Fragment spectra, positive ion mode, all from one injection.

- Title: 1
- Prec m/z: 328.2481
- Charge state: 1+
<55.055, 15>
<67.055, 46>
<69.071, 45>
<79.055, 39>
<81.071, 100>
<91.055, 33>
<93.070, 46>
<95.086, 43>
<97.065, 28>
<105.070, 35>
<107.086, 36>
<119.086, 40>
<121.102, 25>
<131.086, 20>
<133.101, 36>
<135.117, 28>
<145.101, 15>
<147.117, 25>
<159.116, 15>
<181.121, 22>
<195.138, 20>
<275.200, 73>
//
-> Likely formula C18H30O4 ([M+NH4]+, ion C18H34NO4+). Confidence 0.89. Observed at 3.8 min.
Assigned peaks: 275.200: C18H27O2+ | 195.138: C12H19O2+ | 159.116: C12H15+ | 147.117: C11H15+ | 145.101: C11H13+ | 135.117: C10H15+ | 133.101: C10H13+ | 131.086: C10H11+ | 121.102: C9H13+ | 119.086: C9H11+ | 107.086: C8H11+ | 105.070: C8H9+ | 97.065: C6H9O+ | 95.086: C7H11+ | 93.070: C7H9+ | 91.055: C7H7+ | 81.071: C6H9+ | 79.055: C6H7+ | 69.071: C5H9+ | 67.055: C5H7+ | 55.055: C4H7+

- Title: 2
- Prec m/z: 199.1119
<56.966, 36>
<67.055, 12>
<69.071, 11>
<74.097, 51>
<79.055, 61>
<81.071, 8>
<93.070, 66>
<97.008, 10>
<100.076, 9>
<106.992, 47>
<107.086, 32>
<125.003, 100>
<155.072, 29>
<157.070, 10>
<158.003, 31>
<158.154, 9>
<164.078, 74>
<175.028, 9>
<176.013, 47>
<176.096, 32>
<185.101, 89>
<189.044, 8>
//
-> By mass alone: 107.086 C8H11+, 93.070 C7H9+, 81.071 C6H9+, 79.055 C6H7+, 74.097 C4H12N+, 69.071 C5H9+, 67.055 C5H7+. Observed at 4.4 min.

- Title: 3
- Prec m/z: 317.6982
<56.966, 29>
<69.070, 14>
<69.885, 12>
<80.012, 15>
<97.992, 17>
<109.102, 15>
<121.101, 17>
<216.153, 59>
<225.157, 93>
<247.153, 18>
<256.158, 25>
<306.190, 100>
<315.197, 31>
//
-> By mass alone: 109.102 C8H13+, 69.070 C5H9+. Observed at 4.9 min.

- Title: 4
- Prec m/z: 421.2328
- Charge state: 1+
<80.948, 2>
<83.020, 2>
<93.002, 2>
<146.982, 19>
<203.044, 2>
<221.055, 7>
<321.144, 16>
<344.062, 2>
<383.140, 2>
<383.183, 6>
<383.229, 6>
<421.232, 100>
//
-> [M+Na]+ of C18H39O7P; best candidate, uncertain: Tri(butoxyethyl)phosphate, CCCCOCCOP(=O)(OCCOCCCC)OCCOCCCC. Class: Organic phosphoric acids and derivatives. Confidence 0.62. Observed at 4.9 min.
Assigned peaks: 421.232: precursor | 321.144: C12H27NaO6P+ | 221.055: C6H15NaO5P+ | 203.044: C6H13NaO4P+ | 146.982: C2H5NaO4P+
Chance of each structure for C18H39O7P [M+Na]+: Tri(butoxyethyl)phosphate, CCCCOCCOP(=O)(OCCOCCCC)OCCOCCCC 0.67 | not listed 0.33

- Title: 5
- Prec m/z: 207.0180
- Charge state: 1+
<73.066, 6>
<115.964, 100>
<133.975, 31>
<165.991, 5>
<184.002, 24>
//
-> Reads as inorganic or metal-containing ion. Confidence 0.80. Observed at 5.2 min.

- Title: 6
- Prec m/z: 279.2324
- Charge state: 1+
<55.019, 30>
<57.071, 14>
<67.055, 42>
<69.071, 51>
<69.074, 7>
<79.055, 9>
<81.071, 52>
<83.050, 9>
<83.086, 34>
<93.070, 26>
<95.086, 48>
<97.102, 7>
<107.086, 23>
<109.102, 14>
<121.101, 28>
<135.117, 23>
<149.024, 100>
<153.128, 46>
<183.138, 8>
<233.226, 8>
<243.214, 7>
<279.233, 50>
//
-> Ion formula C18H31O2+; adduct and structure open. Class: Fatty Acyls. Confidence 1.00. Observed at 5.2 min.
Assigned peaks: 279.233: precursor | 233.226: C17H29+ | 183.138: C11H19O2+ | 153.128: C10H17O+ | 135.117: C10H15+ | 121.101: C9H13+ | 109.102: C8H13+ | 107.086: C8H11+ | 97.102: C7H13+ | 95.086: C7H11+ | 93.070: C7H9+ | 83.086: C6H11+ | 83.050: C5H7O+ | 81.071: C6H9+ | 79.055: C6H7+ | 69.071: C5H9+ | 67.055: C5H7+ | 57.071: C4H9+ | 55.019: C3H3O+

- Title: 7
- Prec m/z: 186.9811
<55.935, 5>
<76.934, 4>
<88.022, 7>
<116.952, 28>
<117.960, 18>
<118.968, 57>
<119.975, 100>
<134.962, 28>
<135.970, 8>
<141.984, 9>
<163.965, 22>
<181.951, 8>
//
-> Reads as inorganic or metal-containing ion. Confidence 0.80. Observed at 5.2 min.

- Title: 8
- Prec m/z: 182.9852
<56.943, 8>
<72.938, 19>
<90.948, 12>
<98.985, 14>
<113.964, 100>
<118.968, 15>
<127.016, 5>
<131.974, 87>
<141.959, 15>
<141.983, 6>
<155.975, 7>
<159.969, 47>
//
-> Reads as inorganic or metal-containing ion. Confidence 0.80. Observed at 5.3 min.

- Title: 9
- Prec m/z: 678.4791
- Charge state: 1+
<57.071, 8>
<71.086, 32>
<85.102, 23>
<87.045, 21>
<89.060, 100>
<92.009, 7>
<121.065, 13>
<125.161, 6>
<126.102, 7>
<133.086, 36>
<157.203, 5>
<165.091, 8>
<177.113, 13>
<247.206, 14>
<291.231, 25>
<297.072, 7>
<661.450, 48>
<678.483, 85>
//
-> [M+NH4]+ of C35H64O11; a weak lead is CC(C)CCCCCCc1ccc(OCCOCCOCCOCCOCCOCCOCCOCCOCCOCCO)cc1 or something close to it. Class: Phenol ethers. Confidence 0.52. Observed at 5.3 min.
Assigned peaks: 678.483: precursor | 661.450: C35H65O11+ | 291.231: C19H31O2+ | 247.206: C17H27O+ | 177.113: C8H17O4+ | 165.091: C10H13O2+ | 133.086: C6H13O3+ | 121.065: C8H9O+ | 89.060: C4H9O2+ | 87.045: C4H7O2+ | 85.102: C6H13+ | 71.086: C5H11+ | 57.071: C4H9+
Chance of each structure for C35H64O11 [M+NH4]+: CCCCCCCCCc1ccc(OCCOCCOCCOCCOCCOCCOCCOCCOCCOCCO)cc1 0.29 | CCCCCCC(C)(C)c1ccc(OCCOCCOCCOCCOCCOCCOCCOCCOCCOCCO)cc1 0.14 | CC(C)C(C)CC(C)(C)c1ccc(OCCOCCOCCOCCOCCOCCOCCOCCOCCOCCO)cc1 0.06 | CC(C)CCCCCCc1ccc(OCCOCCOCCOCCOCCOCCOCCOCCOCCOCCO)cc1 0.03 | not listed 0.48

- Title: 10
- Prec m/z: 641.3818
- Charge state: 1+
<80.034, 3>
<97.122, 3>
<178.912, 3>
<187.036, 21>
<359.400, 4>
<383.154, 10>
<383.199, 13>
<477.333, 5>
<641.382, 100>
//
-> Ion formula probably C39H54NaO6+. Confidence 0.72. Observed at 5.4 min.
Assigned peaks: 641.382: precursor | 477.333: C30H46NaO3+ | 383.199: C25H28NaO2+ | 187.036: C9H8NaO3+

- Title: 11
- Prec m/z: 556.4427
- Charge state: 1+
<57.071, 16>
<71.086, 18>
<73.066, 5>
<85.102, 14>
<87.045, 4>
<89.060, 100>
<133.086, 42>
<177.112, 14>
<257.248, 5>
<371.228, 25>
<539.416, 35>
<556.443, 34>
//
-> [M+NH4]+ of C28H58O9; a weak lead is Octaethylene glycol monododecyl ether, CCCCCCCCCCCCOCCOCCOCCOCCOCCOCCOCCOCCO or something close to it. Class: Organooxygen compounds. Confidence 0.57. Observed at 5.6 min.
Assigned peaks: 556.443: precursor | 539.416: C28H59O9+ | 371.228: C16H35O9+ | 257.248: C16H33O2+ | 177.112: C8H17O4+ | 133.086: C6H13O3+ | 89.060: C4H9O2+ | 87.045: C4H7O2+ | 85.102: C6H13+ | 73.066: C4H9O+ | 71.086: C5H11+ | 57.071: C4H9+
Chance of each structure for C28H58O9 [M+NH4]+: Octaethylene glycol monododecyl ether, CCCCCCCCCCCCOCCOCCOCCOCCOCCOCCOCCOCCO 0.57 | not listed 0.43

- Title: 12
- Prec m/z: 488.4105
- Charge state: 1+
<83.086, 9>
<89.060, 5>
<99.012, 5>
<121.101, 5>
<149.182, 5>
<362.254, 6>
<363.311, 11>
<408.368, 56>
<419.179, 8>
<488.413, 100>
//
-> By mass alone: 121.101 C9H13+, 89.060 C4H9O2+, 83.086 C6H11+. Observed at 6.0 min.

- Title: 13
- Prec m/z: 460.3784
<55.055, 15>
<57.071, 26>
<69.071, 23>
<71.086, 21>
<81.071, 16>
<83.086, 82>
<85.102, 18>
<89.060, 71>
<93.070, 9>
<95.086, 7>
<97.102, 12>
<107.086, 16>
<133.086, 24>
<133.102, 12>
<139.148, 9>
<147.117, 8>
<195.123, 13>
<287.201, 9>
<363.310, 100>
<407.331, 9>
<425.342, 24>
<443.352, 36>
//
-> Ion formula probably C29H50NO3+. Confidence 0.54. Observed at 6.0 min.
Assigned peaks: 443.352: C29H47O3+ | 425.342: C29H45O2+ | 407.331: C29H43O+ | 287.201: C19H27O2+ | 147.117: C11H15+ | 139.148: C10H19+ | 133.102: C10H13+ | 107.086: C8H11+ | 97.102: C7H13+ | 95.086: C7H11+ | 93.070: C7H9+ | 85.102: C6H13+ | 83.086: C6H11+ | 81.071: C6H9+ | 71.086: C5H11+ | 69.071: C5H9+ | 57.071: C4H9+ | 55.055: C4H7+

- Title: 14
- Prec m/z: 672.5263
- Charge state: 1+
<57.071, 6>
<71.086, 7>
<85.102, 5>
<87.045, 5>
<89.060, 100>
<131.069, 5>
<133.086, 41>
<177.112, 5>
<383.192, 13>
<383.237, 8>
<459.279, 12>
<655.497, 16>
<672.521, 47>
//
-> Likely formula C34H70O11 ([M+NH4]+, ion C34H74NO11+). Class: Organooxygen compounds. Confidence 0.88. Observed at 6.2 min.
Assigned peaks: 672.521: precursor | 655.497: C34H71O11+ | 459.279: C20H43O11+ | 177.112: C8H17O4+ | 133.086: C6H13O3+ | 89.060: C4H9O2+ | 87.045: C4H7O2+ | 85.102: C6H13+ | 71.086: C5H11+ | 57.071: C4H9+
Chance of each structure for C34H70O11 [M+NH4]+: CCCCCCCCCCCCCCOCCOCCOCCOCCOCCOCCOCCOCCOCCOCCO 0.28 | CCCCCCCCCCCCC(C)OCCOCCOCCOCCOCCOCCOCCOCCOCCOCCO (in silico) 0.05 | not listed 0.67

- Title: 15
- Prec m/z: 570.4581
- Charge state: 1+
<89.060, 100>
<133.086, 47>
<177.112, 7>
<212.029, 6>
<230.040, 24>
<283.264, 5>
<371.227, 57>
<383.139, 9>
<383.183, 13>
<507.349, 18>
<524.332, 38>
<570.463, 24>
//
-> Ion formula probably C29H64NO9+. Class: Organooxygen compounds. This scan alone may not settle the call. Confidence 0.82. Observed at 6.7 min.
Assigned peaks: 570.463: precursor | 371.227: C16H35O9+ | 283.264: C18H35O2+ | 177.112: C8H17O4+ | 133.086: C6H13O3+ | 89.060: C4H9O2+
Chance of each structure for C29H60O9 [M+NH4]+: CCCCCCCCCCCCCOCCOCCOCCOCCOCCOCCOCCOCCO 0.14 | not listed 0.86

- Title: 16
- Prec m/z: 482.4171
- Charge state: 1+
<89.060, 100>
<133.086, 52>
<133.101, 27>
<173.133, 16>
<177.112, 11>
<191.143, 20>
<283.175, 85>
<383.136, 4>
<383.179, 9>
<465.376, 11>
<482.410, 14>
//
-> By mass alone: 173.133 C13H17+, 133.101 C10H13+, 89.060 C4H9O2+. Often a marker: 89.060 (polyethylene glycol unit); isomers are possible. Observed at 6.8 min.

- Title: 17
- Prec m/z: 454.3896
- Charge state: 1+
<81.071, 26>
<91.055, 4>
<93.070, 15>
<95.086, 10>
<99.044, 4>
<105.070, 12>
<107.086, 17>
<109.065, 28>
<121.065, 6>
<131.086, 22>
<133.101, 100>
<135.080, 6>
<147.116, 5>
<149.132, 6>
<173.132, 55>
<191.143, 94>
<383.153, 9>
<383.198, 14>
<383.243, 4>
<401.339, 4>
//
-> Ion formula probably C27H52NO4+. The call may need more than this one scan. Confidence 0.67. Observed at 6.8 min.
Assigned peaks: 191.143: C13H19O+ | 173.132: C13H17+ | 149.132: C11H17+ | 135.080: C9H11O+ | 133.101: C10H13+ | 131.086: C10H11+ | 121.065: C8H9O+ | 109.065: C7H9O+ | 107.086: C8H11+ | 105.070: C8H9+ | 99.044: C5H7O2+ | 95.086: C7H11+ | 93.070: C7H9+ | 91.055: C7H7+ | 81.071: C6H9+

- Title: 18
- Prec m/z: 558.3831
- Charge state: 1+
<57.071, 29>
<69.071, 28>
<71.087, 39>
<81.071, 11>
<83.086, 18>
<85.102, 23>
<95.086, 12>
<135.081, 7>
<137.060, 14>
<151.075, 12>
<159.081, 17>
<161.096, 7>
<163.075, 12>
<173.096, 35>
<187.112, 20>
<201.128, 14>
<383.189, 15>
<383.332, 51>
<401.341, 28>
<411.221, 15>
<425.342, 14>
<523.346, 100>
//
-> Neutral losses: H2O + NH3 to 523.346. By mass alone: 95.086 C7H11+, 85.102 C6H13+, 83.086 C6H11+, 81.071 C6H9+, 71.087 C5H11+. Observed at 6.8 min.

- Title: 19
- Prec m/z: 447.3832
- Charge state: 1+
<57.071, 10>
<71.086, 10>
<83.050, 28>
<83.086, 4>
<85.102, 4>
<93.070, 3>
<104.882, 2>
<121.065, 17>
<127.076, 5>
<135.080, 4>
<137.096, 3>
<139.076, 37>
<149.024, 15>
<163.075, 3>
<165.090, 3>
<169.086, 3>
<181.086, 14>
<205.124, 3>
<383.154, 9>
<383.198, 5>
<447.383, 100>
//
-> Likely formula C29H50O3 ([M+H]+, ion C29H51O3+). Confidence 0.83. Observed at 7.6 min.
Assigned peaks: 447.383: precursor | 181.086: C10H13O3+ | 169.086: C9H13O3+ | 165.090: C10H13O2+ | 163.075: C10H11O2+ | 139.076: C8H11O2+ | 137.096: C9H13O+ | 135.080: C9H11O+ | 127.076: C7H11O2+ | 121.065: C8H9O+ | 93.070: C7H9+ | 85.102: C6H13+ | 83.086: C6H11+ | 83.050: C5H7O+ | 71.086: C5H11+ | 57.071: C4H9+
Chance of each structure for C29H50O3 [M+H]+: CC1=C(C)C(=O)C2(CCC(C)CCCC(C)CCCC(C)CCCC(C)C)OC2(C)C1=O 0.11 | Tocopherylquinone, CC1=C(C)C(=O)C(CCC(C)(O)CCCC(C)CCCC(C)CCCC(C)C)=C(C)C1=O 0.08 | CC1=C(C)C2=C(CCC(C)(CCCC(C)CCCC(C)CCCC(C)C)O2)C(C)(O)C1=O 0.05 | not listed 0.76

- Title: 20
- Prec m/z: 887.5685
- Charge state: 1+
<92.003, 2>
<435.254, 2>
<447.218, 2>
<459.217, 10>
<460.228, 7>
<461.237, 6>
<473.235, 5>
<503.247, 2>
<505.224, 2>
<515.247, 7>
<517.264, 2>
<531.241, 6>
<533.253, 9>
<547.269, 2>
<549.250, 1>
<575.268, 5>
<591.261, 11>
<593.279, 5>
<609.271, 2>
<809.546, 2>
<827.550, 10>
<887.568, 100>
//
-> Ion formula probably C55H75N4O6+. Class: Tetrapyrroles and derivatives. Confidence 0.58. Observed at 7.6 min.
Assigned peaks: 887.568: precursor | 827.550: C53H71N4O4+ | 809.546: C51H73N2O6+ | 609.271: C35H37N4O6+ | 593.279: C35H37N4O5+ | 591.261: C35H35N4O5+ | 575.268: C35H35N4O4+ | 549.250: C33H33N4O4+ | 533.253: C30H35N3O6+• | 531.241: C33H31N4O3+ | 517.264: C35H35NO3+• | 515.247: C33H31N4O2+ | 505.224: C31H29N4O3+ | 460.228: C32H30NO2+

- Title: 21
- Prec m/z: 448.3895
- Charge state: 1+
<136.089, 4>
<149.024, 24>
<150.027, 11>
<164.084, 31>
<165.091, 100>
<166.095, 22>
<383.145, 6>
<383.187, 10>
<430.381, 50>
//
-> Neutral losses: H2O to 430.381. Candidate ion formulas, none certain: C27H50N3O2+, score 0.75. The first would be C27H49N3O2 as [M+H]+. Assuming C27H50N3O2+: fragments: 430.381 C27H48N3O+, 165.091 C10H13O2+. Observed at 7.6 min.

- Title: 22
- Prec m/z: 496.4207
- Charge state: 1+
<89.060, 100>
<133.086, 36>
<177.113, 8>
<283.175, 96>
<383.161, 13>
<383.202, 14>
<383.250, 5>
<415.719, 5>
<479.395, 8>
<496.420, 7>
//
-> Likely formula C26H54O7 ([M+NH4]+, ion C26H58NO7+). Confidence 0.89. Observed at 8.3 min.
Assigned peaks: 496.420: precursor | 479.395: C26H55O7+ | 283.175: C12H27O7+
Chance of each structure for C26H54O7 [M+NH4]+: 3,6,9,12,15,18-Hexaoxadotriacontan-1-ol, CCCCCCCCCCCCCCOCCOCCOCCOCCOCCOCCO 0.30 | CCCCCCCCCCCCC(C)OCCOCCOCCOCCOCCOCCO (in silico) 0.07 | not listed 0.63

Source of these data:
Sample origin: Balakata baccata
Instrument: Q Exactive
Material: leaves
Method: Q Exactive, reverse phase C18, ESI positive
Extract: ethyl acetate (100%)
Study: sdiv ecometabolomics toydataset
